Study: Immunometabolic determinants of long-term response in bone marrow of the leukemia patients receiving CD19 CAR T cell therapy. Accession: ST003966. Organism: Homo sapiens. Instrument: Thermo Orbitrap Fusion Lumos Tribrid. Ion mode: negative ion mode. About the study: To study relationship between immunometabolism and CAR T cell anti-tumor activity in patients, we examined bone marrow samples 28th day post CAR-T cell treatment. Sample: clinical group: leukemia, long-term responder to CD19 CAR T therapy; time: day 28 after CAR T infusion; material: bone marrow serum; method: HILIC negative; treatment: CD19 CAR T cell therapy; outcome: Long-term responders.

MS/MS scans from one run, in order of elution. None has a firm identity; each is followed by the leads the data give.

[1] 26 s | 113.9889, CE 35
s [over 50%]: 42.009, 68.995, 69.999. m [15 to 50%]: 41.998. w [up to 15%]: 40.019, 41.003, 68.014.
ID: Ion formula C2F3O2-; adduct and structure open. The selected precursor is its M+1 isotope peak. The spectrum may be mixed.

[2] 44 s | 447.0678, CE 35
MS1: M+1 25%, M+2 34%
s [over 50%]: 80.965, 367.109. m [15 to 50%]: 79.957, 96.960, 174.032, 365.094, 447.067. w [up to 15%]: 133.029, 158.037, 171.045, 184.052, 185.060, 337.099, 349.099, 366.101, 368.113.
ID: Losses from the precursor: SO3 to 367.109. Formula candidates: C22H20ClO6S-, score 0.34.

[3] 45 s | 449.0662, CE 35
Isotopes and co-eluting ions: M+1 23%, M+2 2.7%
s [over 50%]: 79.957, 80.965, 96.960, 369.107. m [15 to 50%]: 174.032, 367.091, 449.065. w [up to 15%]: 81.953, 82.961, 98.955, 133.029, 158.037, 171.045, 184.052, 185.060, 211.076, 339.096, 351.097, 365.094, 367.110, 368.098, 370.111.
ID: Losses from the precursor: SO3 to 369.107. Formula candidates: C19H17N2O9S-, score 0.71. Top candidate: [M-H]- of C19H18N2O9S. If C19H17N2O9S-: assigned ions: 369.107 C19H17N2O6-, 367.091 C19H15N2O6-, 351.097 C19H15N2O5-, 339.096 C18H15N2O5-, 133.029 C8H5O2-, 96.960 HO4S-, 80.965 HO3S-.

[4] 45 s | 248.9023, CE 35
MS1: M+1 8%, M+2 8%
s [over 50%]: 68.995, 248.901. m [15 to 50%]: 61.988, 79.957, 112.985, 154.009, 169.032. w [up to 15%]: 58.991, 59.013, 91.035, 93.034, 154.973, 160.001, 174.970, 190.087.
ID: No confident match or formula.

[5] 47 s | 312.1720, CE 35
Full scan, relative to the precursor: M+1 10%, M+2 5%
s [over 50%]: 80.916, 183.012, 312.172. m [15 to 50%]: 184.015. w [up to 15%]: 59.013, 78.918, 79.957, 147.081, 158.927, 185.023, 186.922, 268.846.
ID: Ion formula C17H27O3S-; adduct and structure open. The selected precursor is its M+1 isotope peak.

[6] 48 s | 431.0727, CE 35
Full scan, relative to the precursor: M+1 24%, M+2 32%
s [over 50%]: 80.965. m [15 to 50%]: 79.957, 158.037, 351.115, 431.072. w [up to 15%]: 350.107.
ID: Losses from the precursor: SO3 to 351.115. Formula candidates: C22H20ClO5S-, score 0.35.

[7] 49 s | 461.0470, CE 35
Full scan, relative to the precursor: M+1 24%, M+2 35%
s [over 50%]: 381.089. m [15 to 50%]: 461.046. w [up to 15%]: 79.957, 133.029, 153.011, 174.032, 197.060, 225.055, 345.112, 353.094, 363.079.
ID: Losses from the precursor: SO3 to 381.089. Formula candidates: C22H18ClO7S-, score 0.21.

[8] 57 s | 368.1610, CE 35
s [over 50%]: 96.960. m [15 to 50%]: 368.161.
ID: Tentatively dehydroepiandrosterone sulfate, CC12CCC3C(CC=C4CC(OS(=O)(=O)O)CCC43C)C1CCC2=O (C19H28O5S, [M-H]-). Likely class: Steroids and steroid derivatives. The selected precursor is its M+1 isotope peak.

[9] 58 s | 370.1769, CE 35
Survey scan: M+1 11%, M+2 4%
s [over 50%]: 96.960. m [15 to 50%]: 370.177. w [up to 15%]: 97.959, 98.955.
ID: Tentatively epiandrosterone sulfate, CC12CCC3C(CCC4CC(OS(=O)(=O)O)CCC43C)C1CCC2=O (C19H30O5S, [M-H]-). Likely class: Steroids and steroid derivatives. The selected precursor is its M+1 isotope peak.

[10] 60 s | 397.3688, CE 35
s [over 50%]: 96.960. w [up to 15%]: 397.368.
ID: Best ion formula, uncertain: C25H49O3-. This scan alone may not settle the call. Much of the strong signal is not assigned to this ion. The spectrum may be mixed.

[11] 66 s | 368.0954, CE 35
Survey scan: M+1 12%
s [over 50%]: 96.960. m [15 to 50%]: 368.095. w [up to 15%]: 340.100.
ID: Formula candidates: C12H22N3O6S2-, score 0.27.

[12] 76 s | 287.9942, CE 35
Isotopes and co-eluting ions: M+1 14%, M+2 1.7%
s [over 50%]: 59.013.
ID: Fragments with one fitting formula: 59.013 C2H3O2-. Formula candidates: C8H8N3O5P2-, score 0.48.

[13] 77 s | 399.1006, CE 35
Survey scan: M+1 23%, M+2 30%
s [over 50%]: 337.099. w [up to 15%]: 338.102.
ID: Formula candidates: C17H17F2N2O7-, score 0.12.

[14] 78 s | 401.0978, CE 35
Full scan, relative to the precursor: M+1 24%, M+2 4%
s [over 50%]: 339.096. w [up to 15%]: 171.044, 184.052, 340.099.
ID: Best ion formula, uncertain: C19H17N2O8-.
Peak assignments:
171.044: C11H7O2-
339.096: C18H15N2O5- loss of CH2O3

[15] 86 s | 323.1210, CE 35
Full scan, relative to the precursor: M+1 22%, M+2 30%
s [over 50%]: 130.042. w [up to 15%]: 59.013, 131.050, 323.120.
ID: Formula candidates: C20H20O2P-, score 0.51. Top candidate: [M-H]- of C20H21O2P.
